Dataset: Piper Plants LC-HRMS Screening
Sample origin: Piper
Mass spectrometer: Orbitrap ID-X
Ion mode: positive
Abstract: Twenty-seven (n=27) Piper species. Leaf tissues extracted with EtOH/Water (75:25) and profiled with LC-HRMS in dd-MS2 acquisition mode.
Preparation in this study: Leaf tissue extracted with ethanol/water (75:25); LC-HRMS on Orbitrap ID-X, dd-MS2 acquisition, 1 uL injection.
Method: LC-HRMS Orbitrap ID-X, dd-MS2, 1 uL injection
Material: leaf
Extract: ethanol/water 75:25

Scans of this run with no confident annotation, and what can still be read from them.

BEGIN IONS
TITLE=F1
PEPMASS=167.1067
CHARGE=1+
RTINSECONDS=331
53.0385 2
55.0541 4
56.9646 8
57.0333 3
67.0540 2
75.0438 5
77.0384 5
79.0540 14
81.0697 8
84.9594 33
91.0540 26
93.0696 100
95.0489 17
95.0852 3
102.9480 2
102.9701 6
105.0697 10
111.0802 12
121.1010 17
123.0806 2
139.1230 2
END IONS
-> C10H15O2+; most likely C10H14O2 as [M+H]+. No structure assigned. (p = 0.84).
Assigned peaks: m/z 55.0541 C4H7+ (C6H8O2 lost) | m/z 75.0438 C3H7O2+ (C7H8 lost) | m/z 77.0384 C6H5+ (C4H10O2 lost) | m/z 79.0540 C6H7+ (C4H8O2 lost) | m/z 81.0697 C6H9+ (C4H6O2 lost) | m/z 91.0540 C7H7+ (C3H8O2 lost) | m/z 93.0696 C7H9+ (C3H6O2 lost) | m/z 95.0489 C6H7O+ (C4H8O lost) | m/z 105.0697 C8H9+ (C2H6O2 lost) | m/z 111.0802 C7H11O+ (C3H4O lost) | m/z 121.1010 C9H13+ (CH2O2 lost)

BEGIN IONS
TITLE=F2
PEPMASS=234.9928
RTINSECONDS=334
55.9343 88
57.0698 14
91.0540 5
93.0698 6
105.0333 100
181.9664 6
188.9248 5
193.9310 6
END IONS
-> Unassigned.

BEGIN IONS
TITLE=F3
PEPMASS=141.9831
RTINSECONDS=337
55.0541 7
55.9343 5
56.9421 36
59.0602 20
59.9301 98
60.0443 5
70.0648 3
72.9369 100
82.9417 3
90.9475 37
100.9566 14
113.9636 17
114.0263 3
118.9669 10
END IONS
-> Likely inorganic or metal-containing ion. (p = 0.80)

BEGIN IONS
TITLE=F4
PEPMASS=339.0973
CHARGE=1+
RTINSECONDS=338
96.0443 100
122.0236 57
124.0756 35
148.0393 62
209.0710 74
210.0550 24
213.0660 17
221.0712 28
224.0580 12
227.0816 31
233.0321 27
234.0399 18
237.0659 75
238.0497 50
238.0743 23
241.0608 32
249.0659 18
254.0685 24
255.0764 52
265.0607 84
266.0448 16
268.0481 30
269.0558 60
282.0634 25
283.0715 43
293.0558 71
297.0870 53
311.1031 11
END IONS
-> C18H15N2O5+; most likely C18H14N2O5 as [M+H]+. No structure assigned. (p = 0.72).
Assigned peaks: m/z 96.0443 C5H6NO+ | m/z 122.0236 C6H4NO2+ | m/z 148.0393 C8H6NO2+ (C10H9NO3 lost) | m/z 209.0710 C13H9N2O+ (C5H6O4 lost) | m/z 210.0550 C13H8NO2+ (C5H7NO3 lost) | m/z 213.0660 C12H9N2O2+ (C6H6O3 lost) | m/z 221.0712 C14H9N2O+ (C4H6O4 lost) | m/z 224.0580 C13H8N2O2+• | m/z 227.0816 C13H11N2O2+ (C5H4O3 lost) | m/z 233.0321 C11H7NO5+• | m/z 234.0399 C11H8NO5+ (C7H7N lost) | m/z 237.0659 C14H9N2O2+ (C4H6O3 lost) | m/z 238.0497 C14H8NO3+ (C4H7NO2 lost) | m/z 238.0743 C14H10N2O2+• | m/z 241.0608 C13H9N2O3+ (C5H6O2 lost) | m/z 249.0659 C15H9N2O2+ (C3H6O3 lost) | m/z 254.0685 C14H10N2O3+• | m/z 255.0764 C14H11N2O3+ (C4H4O2 lost) | m/z 265.0607 C15H9N2O3+ (C3H6O2 lost) | m/z 266.0448 C15H8NO4+ (C3H7NO lost) | m/z 268.0481 C14H8N2O4+• | m/z 269.0558 C14H9N2O4+ (C4H6O lost) | m/z 282.0634 C15H10N2O4+• | m/z 283.0715 C15H11N2O4+ (C3H4O lost) | m/z 293.0558 C16H9N2O4+ (C2H6O lost) | m/z 297.0870 C16H13N2O4+ (C2H2O lost) | m/z 311.1031 C17H15N2O4+ (CO lost)

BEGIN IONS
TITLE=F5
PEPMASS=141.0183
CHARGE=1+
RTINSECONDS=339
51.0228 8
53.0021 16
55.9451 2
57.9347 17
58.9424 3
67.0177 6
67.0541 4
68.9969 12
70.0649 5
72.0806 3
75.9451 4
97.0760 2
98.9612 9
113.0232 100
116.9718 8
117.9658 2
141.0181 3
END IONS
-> C6H5O4+; most likely C6H4O4 as [M+H]+. No structure assigned. This scan alone may not settle the call. (p = 0.73).
Chance of each structure for C6H4O4 [M+H]+: 3,5-dihydroxycyclohexa-3,5-diene-1,2-dione, O=C1C=C(O)C=C(O)C1=O 0.24 | Plantarone, O=c1cc2oc(c1)OOC2 0.04 | Coumalic acid, O=C(O)c1ccc(=O)oc1 0.04 | not listed 0.68
Assigned peaks: m/z 51.0228 C4H3+ (C2H2O4 lost) | m/z 53.0021 C3HO+ (C3H4O3 lost) | m/z 67.0177 C4H3O+ (C2H2O3 lost) | m/z 68.9969 C3HO2+ (C3H4O2 lost) | m/z 113.0232 C5H5O3+ (CO lost) | m/z 141.0181 C6H5O4+ (precursor)

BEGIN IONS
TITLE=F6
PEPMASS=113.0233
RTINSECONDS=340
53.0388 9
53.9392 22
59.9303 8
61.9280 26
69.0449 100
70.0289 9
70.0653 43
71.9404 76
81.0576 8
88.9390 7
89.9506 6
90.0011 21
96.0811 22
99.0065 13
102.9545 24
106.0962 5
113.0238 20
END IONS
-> Fragments with one fitting formula: 53.0388 C4H5+.

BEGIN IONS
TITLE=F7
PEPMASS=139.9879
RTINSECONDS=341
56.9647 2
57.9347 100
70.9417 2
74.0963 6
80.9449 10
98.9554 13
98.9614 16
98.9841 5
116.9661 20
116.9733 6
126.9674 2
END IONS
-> Likely inorganic or metal-containing ion. (p = 0.80)

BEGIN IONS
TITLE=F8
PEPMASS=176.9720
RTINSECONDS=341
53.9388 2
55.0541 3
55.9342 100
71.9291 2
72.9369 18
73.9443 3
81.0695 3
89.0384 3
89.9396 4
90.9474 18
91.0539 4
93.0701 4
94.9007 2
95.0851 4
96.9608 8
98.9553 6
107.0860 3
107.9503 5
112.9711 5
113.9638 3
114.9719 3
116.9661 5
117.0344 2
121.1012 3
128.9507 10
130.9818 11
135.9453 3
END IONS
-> Likely inorganic or metal-containing ion. (p = 0.80)
